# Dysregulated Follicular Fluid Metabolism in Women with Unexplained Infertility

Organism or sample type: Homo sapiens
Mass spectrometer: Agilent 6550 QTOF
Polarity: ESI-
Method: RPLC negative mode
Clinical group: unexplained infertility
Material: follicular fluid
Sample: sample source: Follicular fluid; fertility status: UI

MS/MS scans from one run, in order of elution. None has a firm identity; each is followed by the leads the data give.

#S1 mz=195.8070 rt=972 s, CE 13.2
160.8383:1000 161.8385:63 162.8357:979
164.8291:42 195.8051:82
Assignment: Likely inorganic or metal-containing ion.

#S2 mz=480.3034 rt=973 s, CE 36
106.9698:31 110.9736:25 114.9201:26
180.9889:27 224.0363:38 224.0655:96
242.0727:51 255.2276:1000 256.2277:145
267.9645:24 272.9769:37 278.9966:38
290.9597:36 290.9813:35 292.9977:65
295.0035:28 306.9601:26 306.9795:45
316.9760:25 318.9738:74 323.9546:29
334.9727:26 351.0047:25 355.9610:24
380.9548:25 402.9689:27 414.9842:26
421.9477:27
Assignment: Best ion formula, uncertain: C23H47NO7P-. This scan alone may not settle the call. Much of the strong signal is not assigned to this ion.

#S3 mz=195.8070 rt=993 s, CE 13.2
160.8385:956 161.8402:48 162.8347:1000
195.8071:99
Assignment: Likely inorganic or metal-containing ion.

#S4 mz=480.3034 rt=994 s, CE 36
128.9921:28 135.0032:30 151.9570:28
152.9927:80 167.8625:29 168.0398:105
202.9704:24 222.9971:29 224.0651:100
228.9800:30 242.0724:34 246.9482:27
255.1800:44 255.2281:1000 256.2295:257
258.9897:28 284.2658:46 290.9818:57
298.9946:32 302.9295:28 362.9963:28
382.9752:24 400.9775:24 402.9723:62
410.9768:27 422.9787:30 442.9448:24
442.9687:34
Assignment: Best ion formula, uncertain: C25H42N3O6-. This scan alone may not settle the call.
Ranked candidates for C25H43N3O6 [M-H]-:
  P-Ara-C, CCCCCCCCCCCCCCCC(=O)OCC1OC(n2ccc(N)nc2=O)C(O)C1O (0.28)
  CCCCCCCCCCCCCCCC(=O)OC1C(CO)OC(n2ccc(N)nc2=O)C1O (0.04)
  none of these (0.68)
Fragment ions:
  224.0651: C9H10N3O4-

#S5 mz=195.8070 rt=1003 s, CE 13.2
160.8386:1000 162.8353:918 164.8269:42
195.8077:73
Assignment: Likely inorganic or metal-containing ion.

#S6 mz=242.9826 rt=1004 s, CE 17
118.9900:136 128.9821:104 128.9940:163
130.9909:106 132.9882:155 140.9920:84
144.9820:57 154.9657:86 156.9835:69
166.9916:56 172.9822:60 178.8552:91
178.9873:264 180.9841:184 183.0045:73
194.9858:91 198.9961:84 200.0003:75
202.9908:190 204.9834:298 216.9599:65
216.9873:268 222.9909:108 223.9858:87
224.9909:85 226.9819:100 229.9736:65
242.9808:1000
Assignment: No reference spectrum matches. No confident formula. Precursor loses C3H2O3 to 156.9835.

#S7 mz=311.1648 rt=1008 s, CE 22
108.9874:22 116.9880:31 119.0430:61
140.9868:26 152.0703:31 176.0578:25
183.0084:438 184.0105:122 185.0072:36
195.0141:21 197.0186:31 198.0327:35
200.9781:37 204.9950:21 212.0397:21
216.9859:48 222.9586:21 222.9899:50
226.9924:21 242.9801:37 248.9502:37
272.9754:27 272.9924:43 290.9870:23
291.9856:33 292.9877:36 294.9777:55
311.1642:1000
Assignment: Best ion formula, uncertain: C20H23O3-. This scan alone may not settle the call.

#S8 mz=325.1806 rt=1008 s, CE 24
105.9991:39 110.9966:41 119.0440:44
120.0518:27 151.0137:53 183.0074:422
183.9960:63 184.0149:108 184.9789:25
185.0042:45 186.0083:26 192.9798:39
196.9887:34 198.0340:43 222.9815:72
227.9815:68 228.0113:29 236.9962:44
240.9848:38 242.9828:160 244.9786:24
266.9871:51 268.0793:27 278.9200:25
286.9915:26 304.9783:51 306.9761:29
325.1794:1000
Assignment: Best ion formula, uncertain: C18H29O3S-. The call may need more than this one scan.

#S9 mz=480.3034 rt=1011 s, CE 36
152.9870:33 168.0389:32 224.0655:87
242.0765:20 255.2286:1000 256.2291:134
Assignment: Best ion formula, uncertain: C23H47NO7P-. Much of the strong signal is not assigned to this ion.

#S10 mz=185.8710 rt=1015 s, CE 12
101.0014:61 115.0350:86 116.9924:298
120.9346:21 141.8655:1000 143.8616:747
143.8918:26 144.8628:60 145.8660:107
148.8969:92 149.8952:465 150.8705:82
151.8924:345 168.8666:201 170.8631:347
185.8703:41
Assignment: Likely inorganic or metal-containing ion.

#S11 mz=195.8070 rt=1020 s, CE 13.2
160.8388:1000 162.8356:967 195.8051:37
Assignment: Likely inorganic or metal-containing ion.

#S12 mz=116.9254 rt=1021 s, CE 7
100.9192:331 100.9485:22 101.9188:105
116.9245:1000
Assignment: Likely inorganic or metal-containing ion. This scan alone may not settle the call.

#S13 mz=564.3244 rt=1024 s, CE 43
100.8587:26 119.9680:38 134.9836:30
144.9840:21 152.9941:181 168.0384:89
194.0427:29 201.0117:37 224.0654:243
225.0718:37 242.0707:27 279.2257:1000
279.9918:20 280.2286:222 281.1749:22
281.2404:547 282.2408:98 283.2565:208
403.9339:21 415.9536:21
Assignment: Best ion formula, uncertain: C27H51NO9P-.

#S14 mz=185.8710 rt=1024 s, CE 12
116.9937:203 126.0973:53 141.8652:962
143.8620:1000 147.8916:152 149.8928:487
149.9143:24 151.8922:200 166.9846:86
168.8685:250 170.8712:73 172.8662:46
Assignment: Likely inorganic or metal-containing ion.

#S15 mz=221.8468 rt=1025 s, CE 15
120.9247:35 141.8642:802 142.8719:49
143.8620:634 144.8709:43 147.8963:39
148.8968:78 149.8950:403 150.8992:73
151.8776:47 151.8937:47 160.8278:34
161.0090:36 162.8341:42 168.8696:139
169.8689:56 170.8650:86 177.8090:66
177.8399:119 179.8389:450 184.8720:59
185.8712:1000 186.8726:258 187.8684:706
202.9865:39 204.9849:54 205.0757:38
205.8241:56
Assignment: Likely inorganic or metal-containing ion.

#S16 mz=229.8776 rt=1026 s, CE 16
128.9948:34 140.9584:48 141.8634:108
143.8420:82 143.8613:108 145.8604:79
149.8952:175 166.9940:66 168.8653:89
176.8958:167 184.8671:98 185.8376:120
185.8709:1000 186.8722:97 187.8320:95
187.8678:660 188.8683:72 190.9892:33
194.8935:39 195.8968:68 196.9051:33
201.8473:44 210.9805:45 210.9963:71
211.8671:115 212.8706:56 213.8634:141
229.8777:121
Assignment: Likely inorganic or metal-containing ion.

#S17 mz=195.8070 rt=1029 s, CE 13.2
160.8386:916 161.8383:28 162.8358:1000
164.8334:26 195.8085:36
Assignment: Likely inorganic or metal-containing ion.

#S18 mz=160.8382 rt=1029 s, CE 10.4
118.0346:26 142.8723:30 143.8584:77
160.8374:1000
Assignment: Likely inorganic or metal-containing ion. This scan alone may not settle the call.

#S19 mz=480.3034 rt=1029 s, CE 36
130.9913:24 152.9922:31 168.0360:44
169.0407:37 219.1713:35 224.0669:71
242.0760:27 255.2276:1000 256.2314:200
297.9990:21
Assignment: Best ion formula, uncertain: C23H47NO7P-. Much of the strong signal is not assigned to this ion.
